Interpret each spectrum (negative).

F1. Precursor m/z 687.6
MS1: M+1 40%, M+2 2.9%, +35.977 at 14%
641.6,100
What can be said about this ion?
Likely inorganic or metal-containing ion. Observed at 51.9 min. Collision energy 35.

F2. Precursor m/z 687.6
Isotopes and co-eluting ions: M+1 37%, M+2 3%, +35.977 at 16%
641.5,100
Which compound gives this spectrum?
Likely inorganic or metal-containing ion. A better scan would help confirm this. Observed at 51.9 min. Collision energy 35.

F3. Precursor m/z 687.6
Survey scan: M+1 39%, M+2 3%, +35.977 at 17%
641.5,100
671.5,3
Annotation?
Likely inorganic or metal-containing ion. A better scan would help confirm this. Observed at 52.0 min. Collision energy 35.

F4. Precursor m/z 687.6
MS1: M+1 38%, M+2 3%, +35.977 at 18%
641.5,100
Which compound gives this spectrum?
Likely inorganic or metal-containing ion. A better scan would help confirm this. Observed at 52.0 min. Collision energy 35.

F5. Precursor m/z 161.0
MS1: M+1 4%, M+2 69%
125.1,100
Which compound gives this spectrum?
Composition C6H3Cl2O-; not identified further. Possibly formed in the source. Observed at 52.0 min. Collision energy 35.

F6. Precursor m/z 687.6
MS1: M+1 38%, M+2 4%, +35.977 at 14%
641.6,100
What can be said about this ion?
Likely inorganic or metal-containing ion. A better scan would help confirm this. Observed at 52.0 min. Collision energy 35.

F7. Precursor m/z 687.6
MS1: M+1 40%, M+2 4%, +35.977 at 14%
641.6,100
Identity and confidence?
Likely inorganic or metal-containing ion. A better scan would help confirm this. Observed at 52.1 min. Collision energy 35.

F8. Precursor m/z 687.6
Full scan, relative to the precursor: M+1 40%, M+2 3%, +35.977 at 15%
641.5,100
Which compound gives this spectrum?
Likely inorganic or metal-containing ion. A better scan would help confirm this. Observed at 52.1 min. Collision energy 35.

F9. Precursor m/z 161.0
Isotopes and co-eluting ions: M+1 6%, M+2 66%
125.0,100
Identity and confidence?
Tentative composition C6H3Cl2O-. Possibly formed in the source. Observed at 52.1 min. Collision energy 35.

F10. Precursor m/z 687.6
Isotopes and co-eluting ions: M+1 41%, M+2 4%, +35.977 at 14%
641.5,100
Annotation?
Likely inorganic or metal-containing ion. A better scan would help confirm this. Observed at 52.1 min. Collision energy 35.

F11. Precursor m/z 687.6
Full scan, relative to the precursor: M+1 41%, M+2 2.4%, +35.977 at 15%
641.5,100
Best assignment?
Likely inorganic or metal-containing ion. A better scan would help confirm this. Observed at 52.2 min. Collision energy 35.

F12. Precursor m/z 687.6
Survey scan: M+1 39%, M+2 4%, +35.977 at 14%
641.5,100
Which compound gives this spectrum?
Likely inorganic or metal-containing ion. A better scan would help confirm this. Observed at 52.2 min. Collision energy 35.

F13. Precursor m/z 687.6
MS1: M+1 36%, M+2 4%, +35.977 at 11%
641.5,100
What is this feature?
Likely inorganic or metal-containing ion. A better scan would help confirm this. Observed at 52.2 min. Collision energy 35.

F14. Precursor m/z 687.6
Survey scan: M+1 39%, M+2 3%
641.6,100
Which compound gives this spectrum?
Likely inorganic or metal-containing ion. A better scan would help confirm this. Observed at 52.3 min. Collision energy 35.

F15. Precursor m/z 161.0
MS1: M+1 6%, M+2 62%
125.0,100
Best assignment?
Tentative composition C6H3Cl2O-. Possibly formed in the source. Observed at 52.3 min. Collision energy 35.

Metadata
Listed for the study as a whole: Jatropha curcas, blank sample
Instrument: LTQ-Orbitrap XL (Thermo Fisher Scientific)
Run details: dev stage: stage 1 (female flower-buds); tissue: fruit; isolate: KDRI2022_SE15_JC0001
Title: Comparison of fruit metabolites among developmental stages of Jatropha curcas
